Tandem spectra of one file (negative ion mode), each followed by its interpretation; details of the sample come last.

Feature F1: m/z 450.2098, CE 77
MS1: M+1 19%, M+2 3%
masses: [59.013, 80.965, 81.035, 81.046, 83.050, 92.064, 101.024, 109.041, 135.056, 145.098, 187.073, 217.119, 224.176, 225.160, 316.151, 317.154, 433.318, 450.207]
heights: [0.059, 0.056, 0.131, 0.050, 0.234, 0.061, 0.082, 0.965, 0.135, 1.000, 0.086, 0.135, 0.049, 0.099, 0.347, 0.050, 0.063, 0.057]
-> Fragments with one fitting formula: 145.098 C6H13N2O2-, 109.041 C5H5N2O-, 101.024 C4H5O3-, 83.050 C5H7O-, 81.035 C5H5O-, 59.013 C2H3O2-. Tentative formulas, best first: C18H32N3O10- 0.41. Retention time: 17.0 min.

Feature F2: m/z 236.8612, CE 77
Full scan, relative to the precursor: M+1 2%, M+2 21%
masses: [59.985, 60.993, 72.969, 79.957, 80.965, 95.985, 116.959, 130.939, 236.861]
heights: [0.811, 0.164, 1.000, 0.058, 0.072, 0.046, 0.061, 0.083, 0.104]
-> Reads as inorganic or metal-containing ion. Estimated probability 0.80. Retention time: 17.1 min.

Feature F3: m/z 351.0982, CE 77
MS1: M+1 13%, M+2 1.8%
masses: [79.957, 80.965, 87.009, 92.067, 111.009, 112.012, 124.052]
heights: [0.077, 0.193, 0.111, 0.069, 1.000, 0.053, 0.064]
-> Fragments with one fitting formula: 124.052 C5H6N3O-, 111.009 C5H3O3-, 87.009 C3H3O3-. Tentative formulas, best first: C11H19N4O7S- 0.09. Retention time: 17.4 min.

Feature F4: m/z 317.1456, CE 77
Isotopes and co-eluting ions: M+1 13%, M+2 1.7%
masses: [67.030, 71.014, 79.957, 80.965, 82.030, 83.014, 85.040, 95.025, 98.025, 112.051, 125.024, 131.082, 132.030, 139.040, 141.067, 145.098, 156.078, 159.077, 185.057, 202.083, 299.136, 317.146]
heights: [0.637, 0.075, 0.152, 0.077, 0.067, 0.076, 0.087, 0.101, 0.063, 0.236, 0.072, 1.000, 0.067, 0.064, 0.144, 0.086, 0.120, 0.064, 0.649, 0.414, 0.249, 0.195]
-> Best ion formula, uncertain: C12H21N4O6-. Estimated probability 0.75. Retention time: 17.4 min.
Peaks:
- 67.030 = C3H3N2-
- 71.014 = C3H3O2-
- 82.030 = C4H4NO-
- 83.014 = C4H3O2-
- 85.040 = C3H5N2O-
- 95.025 = C4H3N2O-
- 98.025 = C4H4NO2-
- 112.051 = C4H6N3O-
- 125.024 = C6H5O3-
- 131.082 = C5H11N2O2-
- 132.030 = C4H6NO4-
- 139.040 = C7H7O3-
- 141.067 = C6H9N2O2-
- 145.098 = C6H13N2O2-
- 156.078 = C6H10N3O2-
- 159.077 = C6H11N2O3-
- 185.057 = C7H9N2O4-
- 202.083 = C7H12N3O4-
- 299.136 = C12H19N4O5- (loss of H2O)
- 317.146 = C12H21N4O6- precursor

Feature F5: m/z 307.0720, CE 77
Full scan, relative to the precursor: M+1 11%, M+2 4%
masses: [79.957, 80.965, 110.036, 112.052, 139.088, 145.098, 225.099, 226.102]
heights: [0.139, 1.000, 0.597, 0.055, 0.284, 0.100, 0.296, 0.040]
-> Best ion formula, uncertain: C9H15N4O6S-. Estimated probability 0.51. Retention time: 17.1 min.
Peaks:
- 80.965 = HO3S-
- 110.036 = C4H4N3O-
- 112.052 = C4H6N3O-
- 139.088 = C7H11N2O-
- 145.098 = C6H13N2O2-
- 225.099 = C9H13N4O3- (loss of H2O3S)

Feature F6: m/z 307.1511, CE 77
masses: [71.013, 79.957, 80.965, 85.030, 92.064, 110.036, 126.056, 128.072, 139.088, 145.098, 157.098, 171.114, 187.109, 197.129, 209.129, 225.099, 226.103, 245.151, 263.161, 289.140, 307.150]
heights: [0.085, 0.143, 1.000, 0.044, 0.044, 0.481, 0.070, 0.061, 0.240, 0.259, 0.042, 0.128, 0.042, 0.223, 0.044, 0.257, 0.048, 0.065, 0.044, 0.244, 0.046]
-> Best ion formula, uncertain: C12H23N2O7-. The spectrum may be mixed. Retention time: 17.2 min.

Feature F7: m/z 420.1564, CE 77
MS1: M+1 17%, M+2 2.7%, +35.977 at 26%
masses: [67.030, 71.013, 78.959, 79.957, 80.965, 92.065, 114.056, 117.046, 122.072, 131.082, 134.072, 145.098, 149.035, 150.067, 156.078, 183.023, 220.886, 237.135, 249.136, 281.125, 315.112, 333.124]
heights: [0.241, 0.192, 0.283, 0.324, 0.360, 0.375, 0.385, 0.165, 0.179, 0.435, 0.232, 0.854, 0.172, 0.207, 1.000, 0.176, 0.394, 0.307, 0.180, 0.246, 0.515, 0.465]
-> Fragments with one fitting formula: 156.078 C6H10N3O2-, 145.098 C6H13N2O2-, 134.072 C7H8N3-, 131.082 C5H11N2O2-, 122.072 C6H8N3-, 117.046 C7H5N2-, 114.056 C5H8NO2-, 71.013 C3H3O2-, 67.030 C3H3N2-. Tentative formulas, best first: C15H26N5O7S- 0.13. Retention time: 17.3 min.

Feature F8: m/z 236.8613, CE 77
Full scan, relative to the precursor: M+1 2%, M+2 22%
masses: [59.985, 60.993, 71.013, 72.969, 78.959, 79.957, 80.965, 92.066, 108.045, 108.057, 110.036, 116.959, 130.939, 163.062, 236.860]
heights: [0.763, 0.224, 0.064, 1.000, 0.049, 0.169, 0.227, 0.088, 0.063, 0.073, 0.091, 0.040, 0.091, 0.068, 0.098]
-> Reads as inorganic or metal-containing ion. Estimated probability 0.80. Retention time: 17.3 min.

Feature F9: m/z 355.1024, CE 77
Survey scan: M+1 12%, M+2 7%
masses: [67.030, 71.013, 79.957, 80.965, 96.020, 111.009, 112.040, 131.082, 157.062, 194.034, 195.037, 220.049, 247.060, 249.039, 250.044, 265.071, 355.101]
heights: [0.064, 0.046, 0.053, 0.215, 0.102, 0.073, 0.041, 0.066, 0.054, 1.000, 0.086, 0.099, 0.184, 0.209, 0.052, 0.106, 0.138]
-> Tentative formulas, best first: C10H20N4O8P- 0.89. Assuming C10H20N4O8P-: assigned ions: 265.071 C7H14N4O5P-, 249.039 C6H10N4O5P-, 247.060 C7H12N4O4P-, 220.049 C6H11N3O4P-, 194.034 C4H9N3O4P-, 157.062 C6H9N2O3-, 131.082 C5H11N2O2-, 112.040 C5H6NO2-, 111.009 C5H3O3-, 96.020 C3H2N3O-, 71.013 C3H3O2-, 67.030 C3H3N2-. Retention time: 17.3 min.

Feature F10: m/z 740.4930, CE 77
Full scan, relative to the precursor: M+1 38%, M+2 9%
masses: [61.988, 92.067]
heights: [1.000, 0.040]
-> Tentative formulas, best first: C40H70NO11- 0.34. Retention time: 17.3 min.

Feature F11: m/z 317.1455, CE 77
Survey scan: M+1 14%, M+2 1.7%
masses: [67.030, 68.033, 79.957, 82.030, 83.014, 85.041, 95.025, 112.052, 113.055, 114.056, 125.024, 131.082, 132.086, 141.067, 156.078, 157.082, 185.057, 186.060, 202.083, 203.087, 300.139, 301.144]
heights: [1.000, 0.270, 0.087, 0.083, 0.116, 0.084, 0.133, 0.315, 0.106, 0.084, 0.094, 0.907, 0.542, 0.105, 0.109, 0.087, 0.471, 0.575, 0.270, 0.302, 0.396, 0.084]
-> Likely formula C12H22N4O6 ([M-H]-, ion C12H21N4O6-). Estimated probability 0.73. Retention time: 17.3 min.
Peaks:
- 67.030 = C3H3N2-
- 82.030 = C4H4NO-
- 83.014 = C4H3O2-
- 85.041 = C3H5N2O-
- 95.025 = C4H3N2O-
- 112.052 = C4H6N3O-
- 125.024 = C6H5O3-
- 131.082 = C5H11N2O2-
- 141.067 = C6H9N2O2-
- 156.078 = C6H10N3O2-
- 185.057 = C7H9N2O4-
- 202.083 = C7H12N3O4-
Candidates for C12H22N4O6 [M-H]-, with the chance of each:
- Imidazolone A, NC(CCCN=C1NC(=O)C(CC(O)C(O)CO)N1)C(=O)O 46%
- N=C1NC(=O)C(CC(O)C(O)CO)N1CCCC(N)C(=O)O 4%
- something else 50%

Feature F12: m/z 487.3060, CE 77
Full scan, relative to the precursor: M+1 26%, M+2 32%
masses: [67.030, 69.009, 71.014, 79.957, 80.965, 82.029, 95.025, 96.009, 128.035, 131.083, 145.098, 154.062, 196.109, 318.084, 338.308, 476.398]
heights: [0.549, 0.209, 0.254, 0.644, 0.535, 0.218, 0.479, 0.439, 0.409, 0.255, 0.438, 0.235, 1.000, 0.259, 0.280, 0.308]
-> Fragments with one fitting formula: 154.062 C6H8N3O2-, 145.098 C6H13N2O2-, 131.083 C5H11N2O2-, 128.035 C5H6NO3-, 96.009 C4H2NO2-, 95.025 C4H3N2O-, 82.029 C4H4NO-, 71.014 C3H3O2-, 69.009 C2HN2O-, 67.030 C3H3N2-. Retention time: 17.1 min.

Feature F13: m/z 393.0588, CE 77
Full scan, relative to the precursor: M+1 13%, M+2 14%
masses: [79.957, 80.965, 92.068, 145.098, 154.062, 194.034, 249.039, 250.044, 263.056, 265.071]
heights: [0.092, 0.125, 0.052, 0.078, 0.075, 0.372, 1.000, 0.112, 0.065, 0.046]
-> Fragments with one fitting formula: 154.062 C6H8N3O2-, 145.098 C6H13N2O2-. Retention time: 17.3 min.

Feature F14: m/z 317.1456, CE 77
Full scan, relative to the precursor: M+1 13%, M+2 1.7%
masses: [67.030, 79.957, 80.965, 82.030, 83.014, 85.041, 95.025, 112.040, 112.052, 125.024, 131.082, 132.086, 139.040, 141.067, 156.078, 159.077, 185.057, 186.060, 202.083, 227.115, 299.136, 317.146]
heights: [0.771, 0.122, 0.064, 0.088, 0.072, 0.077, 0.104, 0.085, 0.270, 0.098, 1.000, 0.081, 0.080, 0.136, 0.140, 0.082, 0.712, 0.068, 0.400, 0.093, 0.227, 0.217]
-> Best ion formula, uncertain: C12H21N4O6-. Estimated probability 0.75. Retention time: 17.4 min.
Peaks:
- 67.030 = C3H3N2-
- 82.030 = C4H4NO-
- 83.014 = C4H3O2-
- 85.041 = C3H5N2O-
- 95.025 = C4H3N2O-
- 112.040 = C5H6NO2-
- 112.052 = C4H6N3O-
- 125.024 = C6H5O3-
- 131.082 = C5H11N2O2-
- 139.040 = C7H7O3-
- 141.067 = C6H9N2O2-
- 156.078 = C6H10N3O2-
- 159.077 = C6H11N2O3-
- 185.057 = C7H9N2O4-
- 202.083 = C7H12N3O4-
- 227.115 = C9H15N4O3- (loss of C3H6O3)
- 299.136 = C12H19N4O5- (loss of H2O)
- 317.146 = C12H21N4O6- precursor

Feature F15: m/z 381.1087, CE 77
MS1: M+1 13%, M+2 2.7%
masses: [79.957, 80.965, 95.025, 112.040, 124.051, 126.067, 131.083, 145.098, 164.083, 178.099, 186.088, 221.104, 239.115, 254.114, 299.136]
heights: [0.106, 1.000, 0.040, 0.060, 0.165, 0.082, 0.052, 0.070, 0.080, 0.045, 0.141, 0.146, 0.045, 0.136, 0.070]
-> Tentative formulas, best first: C12H21N4O8S- 0.73. If right, neutral C12H22N4O8S, [M-H]-. Assuming C12H21N4O8S-: peaks explained: 299.136 C12H19N4O5-, 254.114 C11H16N3O4-, 239.115 C10H15N4O3-, 221.104 C10H13N4O2-, 186.088 C7H12N3O3-, 178.099 C9H12N3O-, 164.083 C8H10N3O-, 145.098 C6H13N2O2-, 131.083 C5H11N2O2-, 126.067 C5H8N3O-, 124.051 C5H6N3O-, 112.040 C5H6NO2-, 95.025 C4H3N2O-, 80.965 HO3S-. Retention time: 17.3 min.

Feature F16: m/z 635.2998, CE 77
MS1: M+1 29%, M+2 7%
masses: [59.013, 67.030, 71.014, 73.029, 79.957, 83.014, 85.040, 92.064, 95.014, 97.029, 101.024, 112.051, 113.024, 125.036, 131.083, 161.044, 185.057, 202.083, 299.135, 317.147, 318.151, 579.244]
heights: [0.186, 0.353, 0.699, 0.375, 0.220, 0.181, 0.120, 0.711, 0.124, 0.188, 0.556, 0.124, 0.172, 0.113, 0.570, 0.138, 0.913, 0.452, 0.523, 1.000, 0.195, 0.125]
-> Best ion formula, uncertain: C24H43N8O12-. This ion alone may not settle the call. Estimated probability 0.72. Retention time: 17.3 min.
Peaks:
- 59.013 = C2H3O2-
- 67.030 = C3H3N2-
- 71.014 = C3H3O2-
- 73.029 = C3H5O2-
- 83.014 = C4H3O2-
- 85.040 = C3H5N2O-
- 92.064 = C7H8-•
- 95.014 = C5H3O2-
- 97.029 = C5H5O2-
- 101.024 = C4H5O3-
- 112.051 = C4H6N3O-
- 113.024 = C5H5O3-
- 125.036 = C5H5N2O2-
- 131.083 = C5H11N2O2-
- 161.044 = C6H9O5-
- 202.083 = C7H12N3O4-

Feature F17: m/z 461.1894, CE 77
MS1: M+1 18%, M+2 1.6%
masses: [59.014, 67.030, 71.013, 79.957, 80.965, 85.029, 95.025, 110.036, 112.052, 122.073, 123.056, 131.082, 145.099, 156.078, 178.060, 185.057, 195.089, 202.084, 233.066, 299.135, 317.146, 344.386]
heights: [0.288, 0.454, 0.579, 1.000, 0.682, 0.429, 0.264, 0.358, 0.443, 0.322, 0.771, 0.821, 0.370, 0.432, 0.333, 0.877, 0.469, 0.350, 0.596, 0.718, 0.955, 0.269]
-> Mass differences fit C6H10O5 to 299.135. Fragments with one fitting formula: 156.078 C6H10N3O2-, 145.099 C6H13N2O2-, 131.082 C5H11N2O2-, 123.056 C6H7N2O-, 110.036 C4H4N3O-, 95.025 C4H3N2O-, 85.029 C4H5O2-, 71.013 C3H3O2-, 67.030 C3H3N2-, 59.014 C2H3O2-. Retention time: 17.1 min.

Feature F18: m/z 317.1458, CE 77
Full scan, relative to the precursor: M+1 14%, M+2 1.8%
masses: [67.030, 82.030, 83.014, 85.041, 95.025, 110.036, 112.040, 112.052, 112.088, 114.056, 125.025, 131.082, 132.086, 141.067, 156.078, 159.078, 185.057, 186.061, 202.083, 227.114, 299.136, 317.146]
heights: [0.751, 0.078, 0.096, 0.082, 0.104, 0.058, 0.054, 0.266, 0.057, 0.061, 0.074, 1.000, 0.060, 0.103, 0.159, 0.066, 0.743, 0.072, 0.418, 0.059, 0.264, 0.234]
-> Best ion formula, uncertain: C12H21N4O6-. Estimated probability 0.75. Retention time: 17.2 min.
Peaks:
- 67.030 = C3H3N2-
- 82.030 = C4H4NO-
- 83.014 = C4H3O2-
- 85.041 = C3H5N2O-
- 95.025 = C4H3N2O-
- 110.036 = C4H4N3O-
- 112.040 = C5H6NO2-
- 112.052 = C4H6N3O-
- 112.088 = C5H10N3-
- 125.025 = C6H5O3-
- 131.082 = C5H11N2O2-
- 141.067 = C6H9N2O2-
- 156.078 = C6H10N3O2-
- 159.078 = C6H11N2O3-
- 185.057 = C7H9N2O4-
- 202.083 = C7H12N3O4-
- 227.114 = C9H15N4O3- (loss of C3H6O3)
- 299.136 = C12H19N4O5- (loss of H2O)
- 317.146 = C12H21N4O6- precursor

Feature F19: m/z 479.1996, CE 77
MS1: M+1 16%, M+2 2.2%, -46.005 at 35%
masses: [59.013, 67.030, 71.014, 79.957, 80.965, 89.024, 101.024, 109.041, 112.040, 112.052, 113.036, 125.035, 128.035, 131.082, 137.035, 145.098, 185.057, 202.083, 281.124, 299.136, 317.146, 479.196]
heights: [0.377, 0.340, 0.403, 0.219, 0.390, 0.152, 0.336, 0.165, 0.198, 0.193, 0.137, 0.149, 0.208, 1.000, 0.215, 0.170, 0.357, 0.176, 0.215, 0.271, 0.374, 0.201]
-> Mass differences fit C6H10O5 to 317.146, C6H12O6 to 299.136. Fragments with one fitting formula: 145.098 C6H13N2O2-, 131.082 C5H11N2O2-, 128.035 C5H6NO3-, 125.035 C5H5N2O2-, 113.036 C4H5N2O2-, 112.052 C4H6N3O-, 112.040 C5H6NO2-, 109.041 C5H5N2O-, 101.024 C4H5O3-, 89.024 C3H5O3-, 71.014 C3H3O2-, 67.030 C3H3N2-, 59.013 C2H3O2-. Often a marker: 89.024 (lactate); isomers are possible. Tentative formulas, best first: C27H31N2O4S- 0.10. Retention time: 17.3 min.

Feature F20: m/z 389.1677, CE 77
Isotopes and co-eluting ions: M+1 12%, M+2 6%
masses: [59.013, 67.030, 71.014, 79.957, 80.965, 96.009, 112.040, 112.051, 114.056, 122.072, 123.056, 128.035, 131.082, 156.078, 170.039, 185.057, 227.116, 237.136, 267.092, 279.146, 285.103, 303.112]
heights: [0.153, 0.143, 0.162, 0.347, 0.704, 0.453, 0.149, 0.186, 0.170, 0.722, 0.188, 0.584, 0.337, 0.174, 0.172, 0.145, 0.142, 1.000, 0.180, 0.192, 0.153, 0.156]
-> Mass differences fit C6H10O5 to 227.116. Fragments with one fitting formula: 156.078 C6H10N3O2-, 131.082 C5H11N2O2-, 128.035 C5H6NO3-, 123.056 C6H7N2O-, 122.072 C6H8N3-, 114.056 C5H8NO2-, 112.051 C4H6N3O-, 112.040 C5H6NO2-, 96.009 C4H2NO2-, 71.014 C3H3O2-, 67.030 C3H3N2-, 59.013 C2H3O2-. Retention time: 17.1 min.

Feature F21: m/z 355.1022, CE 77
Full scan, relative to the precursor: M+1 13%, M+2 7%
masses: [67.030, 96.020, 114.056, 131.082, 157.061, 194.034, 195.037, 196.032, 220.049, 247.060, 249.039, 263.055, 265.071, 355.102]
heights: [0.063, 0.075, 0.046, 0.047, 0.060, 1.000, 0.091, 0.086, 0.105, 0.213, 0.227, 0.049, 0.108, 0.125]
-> Tentative formulas, best first: C10H20N4O8P- 0.84. Assuming C10H20N4O8P-: fragment formulas: 263.055 C7H12N4O5P-, 249.039 C6H10N4O5P-, 247.060 C7H12N4O4P-, 220.049 C6H11N3O4P-, 194.034 C4H9N3O4P-, 157.061 C6H9N2O3-, 131.082 C5H11N2O2-, 114.056 C5H8NO2-, 96.020 C3H2N3O-, 67.030 C3H3N2-. Retention time: 17.2 min.

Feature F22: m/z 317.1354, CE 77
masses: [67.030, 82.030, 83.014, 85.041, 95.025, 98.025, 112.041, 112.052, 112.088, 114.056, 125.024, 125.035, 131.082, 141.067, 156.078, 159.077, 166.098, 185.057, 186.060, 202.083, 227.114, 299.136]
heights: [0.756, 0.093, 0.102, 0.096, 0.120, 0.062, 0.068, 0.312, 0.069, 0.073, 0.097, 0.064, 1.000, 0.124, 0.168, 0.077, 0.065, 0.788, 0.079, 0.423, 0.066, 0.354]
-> Fragments with one fitting formula: 166.098 C8H12N3O-, 159.077 C6H11N2O3-, 156.078 C6H10N3O2-, 141.067 C6H9N2O2-, 131.082 C5H11N2O2-, 125.035 C5H5N2O2-, 125.024 C6H5O3-, 114.056 C5H8NO2-, 112.088 C5H10N3-, 112.052 C4H6N3O-, 112.041 C5H6NO2-, 98.025 C4H4NO2-, 95.025 C4H3N2O-, 85.041 C3H5N2O-, 83.014 C4H3O2-, 82.030 C4H4NO-, 67.030 C3H3N2-. Retention time: 17.3 min.

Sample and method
Study organism: Mus musculus
Acquired on: Thermo Q Exactive Orbitrap
This injection: chromatography: HILIC; Merck SeQuant ZIC-pHILIC (150 x 2.1mm,5um); material: Feces
Project: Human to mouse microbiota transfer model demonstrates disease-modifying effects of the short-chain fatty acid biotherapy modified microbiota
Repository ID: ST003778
